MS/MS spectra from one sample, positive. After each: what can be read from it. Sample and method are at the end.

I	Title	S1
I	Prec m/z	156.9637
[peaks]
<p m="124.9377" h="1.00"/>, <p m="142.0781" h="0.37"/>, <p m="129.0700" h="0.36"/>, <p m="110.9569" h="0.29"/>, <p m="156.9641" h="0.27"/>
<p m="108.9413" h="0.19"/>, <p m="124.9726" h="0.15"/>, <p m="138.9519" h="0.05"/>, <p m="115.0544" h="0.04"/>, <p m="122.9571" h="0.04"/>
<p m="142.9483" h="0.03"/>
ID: Reads as inorganic or metal-containing ion. Confidence 0.80. Eluted at 19.1 min.

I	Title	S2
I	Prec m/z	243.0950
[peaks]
<p m="180.0634" h="1.00"/> = C7H9F3NO+, <p m="197.0900" h="0.28"/> = C7H12F3N2O+, <p m="243.0955" h="0.11"/> = precursor
ID: Tentatively N(6)-trifluoroacetyl-lysine, NC(CCCCNC(=O)C(F)(F)F)C(=O)O (C8H13F3N2O3, [M+H]+). Class: Carboxylic acids and derivatives. Confidence 0.64. Eluted at 19.1 min.
Structure candidates for C8H13F3N2O3 [M+H]+, most likely first: 0.64 N(6)-trifluoroacetyl-lysine, NC(CCCCNC(=O)C(F)(F)F)C(=O)O | 0.36 not listed

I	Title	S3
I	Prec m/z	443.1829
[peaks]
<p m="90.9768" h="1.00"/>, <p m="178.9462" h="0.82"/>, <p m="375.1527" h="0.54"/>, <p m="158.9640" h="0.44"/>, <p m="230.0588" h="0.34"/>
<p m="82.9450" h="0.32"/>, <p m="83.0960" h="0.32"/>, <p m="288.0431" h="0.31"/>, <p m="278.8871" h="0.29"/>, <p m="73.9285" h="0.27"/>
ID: Ion formula probably C23H32KO6+. Another ion of the same compound would help confirm this. Eluted at 19.1 min.

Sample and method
Mass spectrometer: Q Exactive HF
Material: river surface water
Extract: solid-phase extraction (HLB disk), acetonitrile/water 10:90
Setting: river, Luxembourg monitoring
Method: LC-HRMS Q Exactive HF, positive mode
Data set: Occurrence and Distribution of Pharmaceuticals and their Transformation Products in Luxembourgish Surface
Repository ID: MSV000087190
